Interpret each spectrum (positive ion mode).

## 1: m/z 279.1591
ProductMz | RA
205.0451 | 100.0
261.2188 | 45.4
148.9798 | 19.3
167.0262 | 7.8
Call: Composition C16H23O4+; not identified further. A better scan would help confirm this. Much of the strong signal is not assigned to this ion. Elutes at 16.3 min.

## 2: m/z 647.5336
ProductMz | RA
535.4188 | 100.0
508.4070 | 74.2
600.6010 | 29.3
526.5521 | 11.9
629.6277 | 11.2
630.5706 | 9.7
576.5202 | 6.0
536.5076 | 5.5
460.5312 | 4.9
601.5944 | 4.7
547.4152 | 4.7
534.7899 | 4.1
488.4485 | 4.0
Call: Likely inorganic or metal-containing ion. A better scan would help confirm this. Confidence 0.78. Elutes at 16.5 min.

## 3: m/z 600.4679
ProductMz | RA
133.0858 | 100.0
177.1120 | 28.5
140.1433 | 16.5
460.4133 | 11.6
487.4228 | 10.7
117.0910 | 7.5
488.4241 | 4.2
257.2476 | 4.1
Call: Tentatively Polidocanol, CCCCCCCCCCCCOCCOCCOCCOCCOCCOCCOCCOCCOCCO or a related isomer (C30H62O10, [M+NH4]+). Likely class: Organooxygen compounds. Confidence 0.60. Elutes at 16.7 min.
Possible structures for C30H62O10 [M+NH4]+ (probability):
- Polidocanol, CCCCCCCCCCCCOCCOCCOCCOCCOCCOCCOCCOCCOCCO, p=60%
- something else, p=40%
Peaks:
- 257.2476 C16H33O2+
- 177.1120 C8H17O4+
- 133.0858 C6H13O3+
- 117.0910 C6H13O2+

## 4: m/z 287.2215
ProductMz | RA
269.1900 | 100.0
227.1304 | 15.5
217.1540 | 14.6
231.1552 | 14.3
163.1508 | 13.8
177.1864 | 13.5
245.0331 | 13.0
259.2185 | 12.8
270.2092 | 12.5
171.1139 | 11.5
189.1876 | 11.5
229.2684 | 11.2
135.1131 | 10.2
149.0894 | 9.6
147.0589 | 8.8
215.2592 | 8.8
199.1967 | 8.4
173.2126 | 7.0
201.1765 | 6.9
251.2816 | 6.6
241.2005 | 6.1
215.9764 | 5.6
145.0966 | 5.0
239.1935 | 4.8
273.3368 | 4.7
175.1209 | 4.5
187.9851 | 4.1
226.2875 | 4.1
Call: Ion formula probably C16H31O4+. Much of the strong signal is not assigned to this ion. Elutes at 17.3 min.

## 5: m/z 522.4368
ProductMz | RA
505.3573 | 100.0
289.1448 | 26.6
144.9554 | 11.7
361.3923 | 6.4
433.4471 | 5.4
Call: Ion formula probably C28H60NO7+. Another ion of the same compound would help confirm this. Much of the strong signal is not assigned to this ion. Elutes at 17.4 min.

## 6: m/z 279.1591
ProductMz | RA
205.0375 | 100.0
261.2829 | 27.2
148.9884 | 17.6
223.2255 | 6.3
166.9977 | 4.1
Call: Composition C16H23O4+; not identified further. A better scan would help confirm this. Much of the strong signal is not assigned to this ion. Elutes at 17.4 min.

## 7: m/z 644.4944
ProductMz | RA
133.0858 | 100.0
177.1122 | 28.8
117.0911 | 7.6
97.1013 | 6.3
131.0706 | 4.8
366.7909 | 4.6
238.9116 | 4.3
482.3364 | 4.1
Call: Low-mass fragments fit 133.0858 C6H13O3+, 117.0911 C6H13O2+, 97.1013 C7H13+. Elutes at 17.4 min.

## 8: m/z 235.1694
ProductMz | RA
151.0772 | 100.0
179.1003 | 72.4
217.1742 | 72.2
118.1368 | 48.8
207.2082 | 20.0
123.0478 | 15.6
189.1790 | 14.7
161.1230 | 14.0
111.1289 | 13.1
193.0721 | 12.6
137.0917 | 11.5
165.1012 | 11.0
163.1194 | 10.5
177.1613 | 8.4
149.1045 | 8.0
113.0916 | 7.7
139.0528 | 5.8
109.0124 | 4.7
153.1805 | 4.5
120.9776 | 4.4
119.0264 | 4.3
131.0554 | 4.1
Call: Composition C15H23O2+; not identified further. A better scan would help confirm this. Much of the strong signal is not assigned to this ion. Elutes at 17.5 min.

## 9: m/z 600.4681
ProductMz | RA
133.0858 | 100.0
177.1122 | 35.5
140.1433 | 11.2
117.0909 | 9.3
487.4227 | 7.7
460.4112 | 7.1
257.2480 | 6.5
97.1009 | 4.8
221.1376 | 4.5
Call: Likely Polidocanol, CCCCCCCCCCCCOCCOCCOCCOCCOCCOCCOCCOCCOCCO or a close isomer (C30H62O10, [M+NH4]+). Likely class: Organooxygen compounds. Confidence 0.87. Elutes at 17.9 min.
Possible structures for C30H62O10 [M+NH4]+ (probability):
- Polidocanol, CCCCCCCCCCCCOCCOCCOCCOCCOCCOCCOCCOCCOCCO, p=87%
- something else, p=13%
Peaks:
- 257.2480 C16H33O2+
- 221.1376 C10H21O5+
- 177.1122 C8H17O4+
- 133.0858 C6H13O3+
- 117.0909 C6H13O2+
- 97.1009 C7H13+

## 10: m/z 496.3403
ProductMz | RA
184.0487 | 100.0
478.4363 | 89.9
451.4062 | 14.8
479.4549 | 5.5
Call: Ion formula probably C24H51NO7P+. Much of the strong signal is not assigned to this ion. Elutes at 18.2 min.

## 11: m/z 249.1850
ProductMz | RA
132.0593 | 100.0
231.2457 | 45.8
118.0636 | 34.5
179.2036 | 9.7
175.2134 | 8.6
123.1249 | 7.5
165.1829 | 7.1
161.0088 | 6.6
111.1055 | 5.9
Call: Composition C16H25O2+; not identified further. A better scan would help confirm this. Much of the strong signal is not assigned to this ion. Elutes at 18.3 min.

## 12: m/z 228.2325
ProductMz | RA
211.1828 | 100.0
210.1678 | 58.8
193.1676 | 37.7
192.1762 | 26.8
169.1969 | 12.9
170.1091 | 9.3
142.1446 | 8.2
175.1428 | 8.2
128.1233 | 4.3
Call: Ion formula probably C14H30NO+. A better scan would help confirm this. Much of the strong signal is not assigned to this ion. Elutes at 18.4 min.

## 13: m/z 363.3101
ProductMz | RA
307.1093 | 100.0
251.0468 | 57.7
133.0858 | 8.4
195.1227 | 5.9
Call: Composition C20H43O5+; not identified further. A better scan would help confirm this. Much of the strong signal is not assigned to this ion. Elutes at 18.4 min.

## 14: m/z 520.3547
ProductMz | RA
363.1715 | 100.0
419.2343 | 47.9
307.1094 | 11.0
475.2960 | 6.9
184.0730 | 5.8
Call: Likely formula C30H47O4P ([M+NH4]+, ion C30H51NO4P+). Confidence 0.75. Elutes at 18.5 min.
Possible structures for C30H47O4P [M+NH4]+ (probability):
- bis(2,4-ditert-butylphenyl) ethyl phosphate, CCOP(=O)(Oc1ccc(C(C)(C)C)cc1C(C)(C)C)Oc1ccc(C(C)(C)C)cc1C(C)(C)C, p=39%
- something else, p=61%
Peaks:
- 475.2960 C28H44O4P+ loss of C2H7N
- 419.2343 C24H36O4P+ loss of C6H15N
- 363.1715 C20H28O4P+ loss of C10H23N
- 307.1094 C16H20O4P+
- 184.0730 C5H15NO4P+

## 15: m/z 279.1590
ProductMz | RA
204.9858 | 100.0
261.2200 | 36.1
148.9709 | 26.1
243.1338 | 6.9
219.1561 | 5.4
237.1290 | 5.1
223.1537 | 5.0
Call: Composition C16H23O4+; not identified further. A better scan would help confirm this. Much of the strong signal is not assigned to this ion. Elutes at 18.7 min.

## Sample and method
Source: Homo sapiens
Instrument: LTQ Orbitrap Velos
Study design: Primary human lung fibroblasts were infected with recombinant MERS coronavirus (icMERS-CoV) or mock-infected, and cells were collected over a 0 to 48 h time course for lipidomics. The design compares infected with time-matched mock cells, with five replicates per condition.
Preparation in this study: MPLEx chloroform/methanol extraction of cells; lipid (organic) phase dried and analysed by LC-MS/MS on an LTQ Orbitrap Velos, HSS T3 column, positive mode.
Sample: material: primary lung fibroblasts; treatment: mock infection (no virus); method: lipidomics LC-MS/MS, positive mode, HSS T3, LTQ Orbitrap Velos; time: 36 h
Title: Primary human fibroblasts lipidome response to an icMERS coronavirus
